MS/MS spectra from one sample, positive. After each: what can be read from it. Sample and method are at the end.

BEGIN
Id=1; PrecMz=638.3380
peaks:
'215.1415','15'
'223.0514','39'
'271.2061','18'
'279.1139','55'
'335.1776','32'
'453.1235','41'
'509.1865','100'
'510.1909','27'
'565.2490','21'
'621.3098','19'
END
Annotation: [M+NH4]+ of C33H50O7P2; best candidate, uncertain: CC(C)(C)c1ccc(OP2OCC3(CO2)COP(=O)(Oc2ccc(C(C)(C)C)cc2C(C)(C)C)OC3)c(C(C)(C)C)c1. Eluted at 11.1 min.
Chance of each structure for C33H50O7P2 [M+NH4]+: CC(C)(C)c1ccc(OP2OCC3(CO2)COP(=O)(Oc2ccc(C(C)(C)C)cc2C(C)(C)C)OC3)c(C(C)(C)C)c1 52%; other 48%
Fragment ions: 223.0514 = C11H12O3P+; 271.2061 = C19H27O+; 279.1139 = C15H20O3P+; 453.1235 = C21H27O7P2+; 509.1865 = C25H35O7P2+; 565.2490 = C29H43O7P2+ (loss of C4H11N); 621.3098 = C33H51O7P2+ (loss of NH3)

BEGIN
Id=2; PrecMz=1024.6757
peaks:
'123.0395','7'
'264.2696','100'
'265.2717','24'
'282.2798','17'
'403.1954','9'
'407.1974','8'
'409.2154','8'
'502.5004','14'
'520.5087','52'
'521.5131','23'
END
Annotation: Ion formula C52H98NO18+; adduct and structure open. Eluted at 11.1 min.

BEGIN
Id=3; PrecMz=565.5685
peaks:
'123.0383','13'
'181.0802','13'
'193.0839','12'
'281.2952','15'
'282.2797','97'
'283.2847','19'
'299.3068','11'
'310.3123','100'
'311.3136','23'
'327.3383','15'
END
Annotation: Tentative composition C36H73N2O2+. This scan alone may not settle the call. Eluted at 12.0 min.

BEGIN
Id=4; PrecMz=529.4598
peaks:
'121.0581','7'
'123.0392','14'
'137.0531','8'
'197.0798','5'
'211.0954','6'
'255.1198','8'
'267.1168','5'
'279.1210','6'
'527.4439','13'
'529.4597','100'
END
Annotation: Ion formula C33H62NaO3+; adduct and structure open. Another ion of the same compound would help confirm this. Eluted at 12.0 min.

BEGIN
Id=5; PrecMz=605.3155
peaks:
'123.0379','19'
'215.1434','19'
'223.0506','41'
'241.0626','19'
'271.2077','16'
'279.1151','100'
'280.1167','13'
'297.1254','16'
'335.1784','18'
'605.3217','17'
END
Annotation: [M+H]+ of C33H50O6P2; best candidate, uncertain: Bis (2,4-di-tert-butylphenyl) pentaerythritol diphosphite, CC(C)(C)c1ccc(OP2OCC3(CO2)COP(Oc2ccc(C(C)(C)C)cc2C(C)(C)C)OC3)c(C(C)(C)C)c1. Class: Benzene and substituted derivatives. Eluted at 12.5 min.
Chance of each structure for C33H50O6P2 [M+H]+: Bis (2,4-di-tert-butylphenyl) pentaerythritol diphosphite, CC(C)(C)c1ccc(OP2OCC3(CO2)COP(Oc2ccc(C(C)(C)C)cc2C(C)(C)C)OC3)c(C(C)(C)C)c1 65%; other 35%
Fragment ions: 215.1434 = C15H19O+; 223.0506 = C11H12O3P+; 279.1151 = C15H20O3P+; 605.3217 = precursor

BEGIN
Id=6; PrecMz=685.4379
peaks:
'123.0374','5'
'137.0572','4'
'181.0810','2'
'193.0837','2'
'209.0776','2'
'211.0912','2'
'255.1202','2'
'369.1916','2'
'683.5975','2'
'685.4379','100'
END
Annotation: Ion formula C42H63NaO4P+; adduct and structure open. Another ion of the same compound would help confirm this. Eluted at 13.7 min.

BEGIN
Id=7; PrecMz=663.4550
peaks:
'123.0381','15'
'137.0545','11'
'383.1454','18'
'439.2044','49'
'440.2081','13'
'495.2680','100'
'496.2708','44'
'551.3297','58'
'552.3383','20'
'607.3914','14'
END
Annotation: [M+H]+ of C42H63O4P; best candidate, uncertain: Tris(2,4-di-tert-butylphenyl)phosphate, CC(C)(C)c1ccc(OP(=O)(Oc2ccc(C(C)(C)C)cc2C(C)(C)C)Oc2ccc(C(C)(C)C)cc2C(C)(C)C)c(C(C)(C)C)c1. Eluted at 13.7 min.

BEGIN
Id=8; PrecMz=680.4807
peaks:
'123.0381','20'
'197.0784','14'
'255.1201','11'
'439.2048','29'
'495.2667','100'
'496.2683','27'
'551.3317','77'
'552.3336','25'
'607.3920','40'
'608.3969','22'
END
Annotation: Tentative composition C42H67NO4P+. This scan alone may not settle the call. Eluted at 13.7 min.

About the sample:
Organism: Homo sapiens
Mass spectrometer: maXis
Study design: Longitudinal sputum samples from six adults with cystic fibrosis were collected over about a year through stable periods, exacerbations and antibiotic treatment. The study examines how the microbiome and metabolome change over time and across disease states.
Clinical group: cystic fibrosis
Extract: ethyl acetate and methanol
Material: sputum
Method: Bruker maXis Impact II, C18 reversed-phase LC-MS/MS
Title: Longitudinal CF Sputum Samples
